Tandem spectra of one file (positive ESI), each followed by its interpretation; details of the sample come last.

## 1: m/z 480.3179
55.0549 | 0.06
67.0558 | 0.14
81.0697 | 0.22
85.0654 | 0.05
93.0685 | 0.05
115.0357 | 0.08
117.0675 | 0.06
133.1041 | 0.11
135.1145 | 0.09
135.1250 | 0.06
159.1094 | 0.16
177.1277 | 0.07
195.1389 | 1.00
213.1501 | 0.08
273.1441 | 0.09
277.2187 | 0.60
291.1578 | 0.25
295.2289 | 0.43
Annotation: By mass alone: 85.0654 C5H9O+, 81.0697 C6H9+, 55.0549 C4H7+. No confident formula. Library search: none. Retention time: 18.8 min.

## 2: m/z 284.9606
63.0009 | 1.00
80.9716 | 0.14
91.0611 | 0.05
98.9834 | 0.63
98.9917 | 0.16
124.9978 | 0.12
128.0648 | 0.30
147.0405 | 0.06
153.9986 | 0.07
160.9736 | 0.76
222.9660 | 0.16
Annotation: Tentative composition C6H13Cl3O4P+. This spectrum alone may not be enough to confirm it. Some main peaks are unassigned, so the spectrum may be mixed. Retention time: 18.9 min.

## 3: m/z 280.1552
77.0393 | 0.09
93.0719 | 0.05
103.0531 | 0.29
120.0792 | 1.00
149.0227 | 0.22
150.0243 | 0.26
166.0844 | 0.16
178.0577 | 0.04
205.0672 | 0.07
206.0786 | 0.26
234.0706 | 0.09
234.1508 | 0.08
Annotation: Tentative formulas, best first: C15H22NO4+ (score 0.64, explains 37%). The first would be C15H21NO4 as [M+H]+. Under C15H22NO4+: peaks explained: 149.0227 C8H5O3+, 103.0531 C8H7+, 77.0393 C6H5+. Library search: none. Retention time: 18.9 min.

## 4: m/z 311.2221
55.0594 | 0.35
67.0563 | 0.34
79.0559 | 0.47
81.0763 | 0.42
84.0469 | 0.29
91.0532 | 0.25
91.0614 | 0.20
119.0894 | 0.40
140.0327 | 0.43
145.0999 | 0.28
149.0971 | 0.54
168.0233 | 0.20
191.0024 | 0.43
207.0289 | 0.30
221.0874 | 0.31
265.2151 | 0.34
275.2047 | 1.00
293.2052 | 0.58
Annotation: Ion C18H31O4+, likely [M+H]+ of C18H30O4; structure open. Some main peaks are unassigned, so the spectrum may be mixed. Retention time: 18.8 min.

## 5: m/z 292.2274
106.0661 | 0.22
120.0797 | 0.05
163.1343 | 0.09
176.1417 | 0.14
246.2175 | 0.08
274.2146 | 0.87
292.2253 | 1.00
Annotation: Tentative formulas, best first: C18H30NO2+ (score 0.90, explains 45%). The first would be C18H29NO2 as [M+H]+. Under C18H30NO2+: main product ions: 274.2146 C18H28NO+, 120.0797 C8H10N+, 106.0661 C7H8N+. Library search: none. Retention time: 18.8 min.

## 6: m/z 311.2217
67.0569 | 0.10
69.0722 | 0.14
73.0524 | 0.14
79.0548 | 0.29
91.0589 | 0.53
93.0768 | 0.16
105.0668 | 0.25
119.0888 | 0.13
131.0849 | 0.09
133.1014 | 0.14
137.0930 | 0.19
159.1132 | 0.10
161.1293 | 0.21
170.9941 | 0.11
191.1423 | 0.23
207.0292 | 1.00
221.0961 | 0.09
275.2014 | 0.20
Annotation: Composition C18H31O4+; not identified further. This scan alone may not settle the call. Some main peaks are unassigned, so the spectrum may be mixed. Retention time: 18.9 min.

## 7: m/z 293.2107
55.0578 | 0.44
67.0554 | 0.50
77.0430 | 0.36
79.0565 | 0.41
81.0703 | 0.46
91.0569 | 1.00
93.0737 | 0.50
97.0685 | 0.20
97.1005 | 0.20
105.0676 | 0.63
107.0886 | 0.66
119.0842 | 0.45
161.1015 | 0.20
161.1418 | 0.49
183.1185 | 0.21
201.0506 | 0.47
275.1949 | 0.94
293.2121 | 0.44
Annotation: Composition C18H29O3+; not identified further. Some main peaks are unassigned, so the spectrum may be mixed. Retention time: 18.9 min.

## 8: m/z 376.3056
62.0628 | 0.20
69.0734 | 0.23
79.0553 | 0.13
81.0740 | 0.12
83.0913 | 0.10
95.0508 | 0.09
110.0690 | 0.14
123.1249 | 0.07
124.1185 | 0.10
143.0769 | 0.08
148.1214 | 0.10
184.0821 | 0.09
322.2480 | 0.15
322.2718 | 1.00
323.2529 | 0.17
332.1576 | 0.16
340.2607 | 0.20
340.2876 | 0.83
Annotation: Tentative composition C20H42NO5+. Retention time: 18.8 min.

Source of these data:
Source given for the study: vinegar
MS platform: Agilent 5977B,  TripleTOF5600
Sample metadata: material: commercial vinegar
Study: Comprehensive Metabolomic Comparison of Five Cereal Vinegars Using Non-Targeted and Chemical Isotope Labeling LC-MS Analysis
